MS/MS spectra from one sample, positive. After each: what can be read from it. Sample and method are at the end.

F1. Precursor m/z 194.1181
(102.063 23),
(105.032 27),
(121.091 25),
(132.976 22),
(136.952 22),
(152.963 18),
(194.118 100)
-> Best ion formula, uncertain: C11H16NO2+. This scan alone may not settle the call. tR 1.7 min.

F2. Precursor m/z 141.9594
(97.968 91) (C3NOS+ loss of CO2),
(113.964 100) (C3NO2S+ loss of CO),
(137.996 20)
-> Best ion formula, uncertain: C4NO3S+. This ion alone may not settle the call. (p = 0.85). tR 1.8 min.

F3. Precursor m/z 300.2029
(85.102 14) (C6H13+),
(87.051 17),
(129.052 17),
(133.089 38),
(177.089 17),
(253.114 17),
(257.241 13),
(283.175 100) (C12H27O7+ loss of NH3),
(284.192 14),
(285.181 12)
-> Best ion formula, uncertain: C12H30NO7+. This ion alone may not settle the call. (p = 0.57). tR 1.9 min.

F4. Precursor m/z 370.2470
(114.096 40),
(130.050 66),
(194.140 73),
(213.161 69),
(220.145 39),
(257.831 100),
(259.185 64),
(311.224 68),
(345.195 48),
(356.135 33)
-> Best ion formula, uncertain: C16H36NO8+. This scan alone may not settle the call. tR 1.9 min.

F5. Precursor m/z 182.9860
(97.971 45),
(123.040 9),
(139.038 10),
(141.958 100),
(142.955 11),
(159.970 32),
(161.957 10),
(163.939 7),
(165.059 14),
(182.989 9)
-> Reads as iron adduct ion (FeC5H7N2O2+). (p = 0.70). tR 2.0 min.

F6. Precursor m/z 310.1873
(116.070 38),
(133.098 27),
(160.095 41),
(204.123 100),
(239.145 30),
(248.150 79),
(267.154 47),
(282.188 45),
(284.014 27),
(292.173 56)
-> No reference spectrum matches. Tentative formulas, best first: C13H28NO7+, score 0.51. Top candidate: [M+H]+ of C13H27NO7. If C13H28NO7+: fragment formulas: 292.173 C13H26NO6+, 282.188 C12H28NO6+, 248.150 C11H22NO5+, 204.123 C9H18NO4+, 160.095 C7H14NO3+, 116.070 C5H10NO2+. tR 2.0 min.

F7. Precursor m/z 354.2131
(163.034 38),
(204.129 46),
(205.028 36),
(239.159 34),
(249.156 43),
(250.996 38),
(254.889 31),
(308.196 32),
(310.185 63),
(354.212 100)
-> Best ion formula, uncertain: C15H32NO8+. This scan alone may not settle the call. tR 2.1 min.

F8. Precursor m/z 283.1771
(89.060 15) (C4H9O2+),
(103.081 4),
(130.091 5),
(133.088 21),
(177.081 4),
(177.112 42) (C8H17O4+),
(178.114 4),
(195.127 6),
(239.149 8) (C10H23O6+ loss of C2H4O),
(283.174 100) (C12H27O7+ precursor)
-> [M+H]+ of C12H26O7; a weak lead is Hexaethylene glycol, OCCOCCOCCOCCOCCOCCO or something close to it. This scan alone may not settle the call. (p = 0.59). tR 2.2 min.
Possible structures for C12H26O7 [M+H]+ (probability): 0.35 Hexaethylene glycol, OCCOCCOCCOCCOCCOCCO | 0.65 not listed

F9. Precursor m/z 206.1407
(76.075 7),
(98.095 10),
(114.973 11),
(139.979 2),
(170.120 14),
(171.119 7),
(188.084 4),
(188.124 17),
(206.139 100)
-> Composition C9H20NO4+; not identified further. This scan alone may not settle the call. tR 2.2 min.

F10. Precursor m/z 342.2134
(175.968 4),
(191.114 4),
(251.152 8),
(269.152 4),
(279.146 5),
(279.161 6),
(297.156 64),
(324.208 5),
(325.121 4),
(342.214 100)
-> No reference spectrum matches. No formula scored well. Losses from the precursor: C2H7N to 297.156, C3H9NO2 to 251.152. tR 2.2 min.

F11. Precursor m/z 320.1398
(128.075 17),
(202.126 10),
(203.135 7),
(221.132 12),
(222.012 12),
(249.086 14),
(250.062 12) (C11H9FN3O3+ loss of C5H10),
(261.139 15) (C15H18FN2O+ loss of CHNO2),
(302.130 15) (C16H17FN3O2+ loss of H2O),
(320.139 100) (C16H19FN3O3+ precursor)
-> Tentatively Norfloxacin, CCn1cc(C(=O)O)c(=O)c2cc(F)c(N3CCNCC3)cc21 (C16H18FN3O3, [M+H]+). (p = 0.62). tR 2.2 min.
Possible structures for C16H18FN3O3 [M+H]+ (probability): 0.62 Norfloxacin, CCn1cc(C(=O)O)c(=O)c2cc(F)c(N3CCNCC3)cc21 | 0.38 not listed

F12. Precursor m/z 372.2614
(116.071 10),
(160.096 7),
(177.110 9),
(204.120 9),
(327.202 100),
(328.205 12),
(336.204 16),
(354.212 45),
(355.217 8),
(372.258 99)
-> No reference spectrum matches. No formula scored well. Losses from the precursor: C2H7N to 327.202. Low-mass fragments fit 116.071 C5H10NO2+. tR 2.2 min.

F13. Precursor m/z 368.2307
(132.106 43),
(174.112 39) (C8H16NO3+),
(218.139 100) (C10H20NO4+),
(311.169 31) (C13H27O8+ loss of C3H7N),
(324.200 47) (C14H30NO7+ loss of C2H4O),
(350.183 43),
(350.220 35) (C16H32NO7+ loss of H2O),
(354.213 39) (C15H32NO8+ loss of CH2),
(366.256 46),
(368.228 96) (C16H34NO8+ precursor)
-> Best ion formula, uncertain: C16H34NO8+. This ion alone may not settle the call. (p = 0.66). tR 2.3 min.

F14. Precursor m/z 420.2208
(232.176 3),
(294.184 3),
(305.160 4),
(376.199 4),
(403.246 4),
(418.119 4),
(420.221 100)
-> Best ion formula, uncertain: C17H35NNaO9+. This ion alone may not settle the call. tR 2.3 min.

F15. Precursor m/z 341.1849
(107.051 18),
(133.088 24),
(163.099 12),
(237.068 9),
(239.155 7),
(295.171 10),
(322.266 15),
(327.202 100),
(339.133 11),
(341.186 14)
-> Best ion formula, uncertain: C15H25N4O5+. This ion alone may not settle the call. Much of the strong signal is not assigned to this ion. tR 2.3 min.

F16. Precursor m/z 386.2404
(103.039 5) (C4H7O3+),
(221.136 4),
(235.121 3),
(295.169 7) (C18H24NaO2+ loss of C2H9N3O),
(328.230 3),
(341.182 50) (C18H26N2NaO3+ loss of C2H7N),
(342.180 3) (C17H25N3NaO3+ loss of C3H8),
(368.229 6) (C20H31N3NaO2+ loss of H2O),
(369.227 4),
(386.239 100) (C20H33N3NaO3+ precursor)
-> Best ion formula, uncertain: C20H33N3NaO3+. This scan alone may not settle the call. (p = 0.70). tR 2.4 min.

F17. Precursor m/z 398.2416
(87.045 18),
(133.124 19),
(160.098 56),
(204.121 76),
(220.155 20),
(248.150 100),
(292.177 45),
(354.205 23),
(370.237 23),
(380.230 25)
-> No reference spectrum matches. No formula scored well. Losses from the precursor: H2O to 380.230. Low-mass fragments fit 133.124 C7H17O2+, 87.045 C4H7O2+. tR 2.4 min.

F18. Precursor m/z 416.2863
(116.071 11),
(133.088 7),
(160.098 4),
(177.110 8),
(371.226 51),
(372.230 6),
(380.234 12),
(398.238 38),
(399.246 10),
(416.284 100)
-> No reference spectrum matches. No formula scored well. Losses from the precursor: C2H7N to 371.226. Low-mass fragments fit 116.071 C5H10NO2+. tR 2.4 min.

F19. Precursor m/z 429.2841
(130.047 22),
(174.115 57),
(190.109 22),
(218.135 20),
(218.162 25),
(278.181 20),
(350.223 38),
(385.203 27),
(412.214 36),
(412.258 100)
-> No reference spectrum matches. Tentative formulas, best first: C24H37N4O3+, score 0.27. Losses from the precursor: NH3 to 412.258. tR 2.4 min.

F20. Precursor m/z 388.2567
(89.061 8) (C4H9O2+ from *CCOCCO),
(133.087 11) (C6H13O3+ from *CCOCCOCCO),
(177.110 8) (C8H17O4+ from *CCOCCOCCOCCO),
(221.140 4),
(283.174 3),
(327.199 3),
(371.228 100) (C16H35O9+ loss of NH3),
(372.230 18),
(373.232 4),
(388.254 40) (C16H38NO9+ precursor)
-> [M+NH4]+ of C16H34O9, probably Octaethylene glycol, OCCOCCOCCOCCOCCOCCOCCOCCO. Class: Organooxygen compounds. (p = 0.89). tR 2.4 min.
Possible structures for C16H34O9 [M+NH4]+ (probability): 0.89 Octaethylene glycol, OCCOCCOCCOCCOCCOCCOCCOCCO | 0.11 not listed

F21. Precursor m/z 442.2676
(132.107 15),
(160.103 16),
(248.151 55) (C11H22NO5+),
(292.177 47) (C13H26NO6+),
(336.200 25) (C15H30NO7+),
(370.253 16),
(380.221 15),
(398.237 26) (C17H36NO9+ loss of C2H4O),
(414.267 19) (C18H40NO9+ loss of CO),
(442.265 100)
-> Best ion formula, uncertain: C19H40NO10+. This scan alone may not settle the call. (p = 0.66). tR 2.5 min.
Possible structures for C19H39NO10 [M+H]+ (probability): 0.12 O=CN(CCOCCOCCOCCO)CCOCCOCCOCCOCCO (in silico) | 0.88 not listed

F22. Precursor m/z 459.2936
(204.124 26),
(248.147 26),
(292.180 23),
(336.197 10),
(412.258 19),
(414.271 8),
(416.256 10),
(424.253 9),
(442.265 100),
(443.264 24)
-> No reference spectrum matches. Tentative formulas, best first: C25H39N4O4+, score 0.48; C23H40N4NaO4+, score 0.12. Losses from the precursor: NH3 to 442.265. tR 2.5 min.

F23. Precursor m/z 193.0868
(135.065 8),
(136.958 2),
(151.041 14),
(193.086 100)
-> Composition C11H13O3+; not identified further. This scan alone may not settle the call. tR 2.6 min.

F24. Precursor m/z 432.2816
(89.062 8),
(103.040 2),
(133.088 13),
(177.113 7) (C8H17O4+ from *CCOCCOCCOCCO),
(228.117 3),
(371.225 3),
(415.253 100) (C18H39O10+ loss of NH3),
(416.259 30),
(430.237 2),
(432.280 56) (C18H42NO10+ precursor)
-> [M+NH4]+ of C18H38O10, probably Nonaethylene glycol, OCCOCCOCCOCCOCCOCCOCCOCCOCCO. (p = 0.84). tR 2.6 min.
Possible structures for C18H38O10 [M+NH4]+ (probability): 0.84 Nonaethylene glycol, OCCOCCOCCOCCOCCOCCOCCOCCOCCO | 0.16 not listed

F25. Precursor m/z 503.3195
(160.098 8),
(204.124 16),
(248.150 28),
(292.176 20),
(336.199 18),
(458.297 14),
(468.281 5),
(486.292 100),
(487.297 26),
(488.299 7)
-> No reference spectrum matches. No formula scored well. Losses from the precursor: NH3 to 486.292, CH3NO to 458.297. tR 2.6 min.

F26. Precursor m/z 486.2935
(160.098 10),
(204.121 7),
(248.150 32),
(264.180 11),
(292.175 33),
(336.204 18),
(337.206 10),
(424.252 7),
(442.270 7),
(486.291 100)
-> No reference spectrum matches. No formula scored well. tR 2.6 min.

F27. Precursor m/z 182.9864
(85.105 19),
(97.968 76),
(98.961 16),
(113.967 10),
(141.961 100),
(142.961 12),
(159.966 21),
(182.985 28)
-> Reads as inorganic or metal-containing ion. (p = 0.80). tR 2.7 min.

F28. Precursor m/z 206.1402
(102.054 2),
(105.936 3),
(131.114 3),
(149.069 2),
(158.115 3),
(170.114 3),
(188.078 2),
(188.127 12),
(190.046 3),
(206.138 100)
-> Best ion formula, uncertain: C9H20NO4+. tR 2.8 min.

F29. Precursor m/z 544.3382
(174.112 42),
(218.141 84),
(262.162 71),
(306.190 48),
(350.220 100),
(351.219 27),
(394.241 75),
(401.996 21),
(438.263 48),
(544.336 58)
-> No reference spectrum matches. Tentative formulas, best first: C28H51NO7P+, score 0.25. tR 2.8 min.

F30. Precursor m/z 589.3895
(204.124 18) (C9H18NO4+),
(218.136 12) (C10H20NO4+),
(262.165 19) (C12H24NO5+),
(306.193 17) (C14H28NO6+),
(350.206 21),
(544.327 42) (C24H50NO12+ loss of C2H7N),
(545.328 17),
(546.347 18) (C24H52NO12+ loss of C2H5N),
(574.347 100),
(575.348 18)
-> Best ion formula, uncertain: C26H57N2O12+. This ion alone may not settle the call. (p = 0.52). tR 2.8 min.

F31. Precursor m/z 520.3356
(89.061 3) (C4H9O2+ from *CCOCCO),
(133.087 15) (C6H13O3+ from *CCOCCOCCO),
(177.114 9),
(221.139 3) (C10H21O5+ from *CCOCCOCCOCCOCCO),
(265.164 2),
(309.190 2),
(503.305 66) (C22H47O12+ loss of NH3),
(504.310 15),
(505.310 2),
(520.333 100) (C22H50NO12+ precursor)
-> [M+NH4]+ of C22H46O12, probably undecaethylene glycol, OCCOCCOCCOCCOCCOCCOCCOCCOCCOCCOCCO. (p = 0.86). tR 2.8 min.
Possible structures for C22H46O12 [M+NH4]+ (probability): 0.86 undecaethylene glycol, OCCOCCOCCOCCOCCOCCOCCOCCOCCOCCOCCO | 0.14 not listed

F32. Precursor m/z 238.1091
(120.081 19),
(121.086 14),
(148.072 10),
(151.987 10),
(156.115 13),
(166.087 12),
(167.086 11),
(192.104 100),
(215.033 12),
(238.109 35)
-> Best ion formula, uncertain: C12H16NO4+. tR 2.9 min.

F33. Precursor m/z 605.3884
(218.141 20),
(262.165 31) (C12H24NO5+),
(306.191 33) (C14H28NO6+),
(350.223 31),
(351.221 12),
(394.245 44),
(438.272 28),
(482.298 18),
(588.363 100) (C26H54NO13+ loss of NH3),
(589.362 50)
-> Best ion formula, uncertain: C26H57N2O13+. This ion alone may not settle the call. (p = 0.83). tR 2.9 min.

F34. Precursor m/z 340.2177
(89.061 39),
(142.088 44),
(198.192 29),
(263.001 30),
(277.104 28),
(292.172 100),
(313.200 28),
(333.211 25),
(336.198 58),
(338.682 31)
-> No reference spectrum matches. No formula scored well. Low-mass fragments fit 89.061 C4H9O2+. Possible markers: 89.061 (polyethylene glycol unit). tR 3.0 min.

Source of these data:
Source: Homo sapiens
MS platform: maXis
Study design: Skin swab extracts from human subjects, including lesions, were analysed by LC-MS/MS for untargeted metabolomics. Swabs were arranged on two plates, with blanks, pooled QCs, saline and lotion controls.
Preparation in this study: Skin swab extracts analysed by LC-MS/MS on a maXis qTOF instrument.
Sample metadata: material: skin swab extract
Data set: skin swabs
Keywords: skin swabs, lesions
Repository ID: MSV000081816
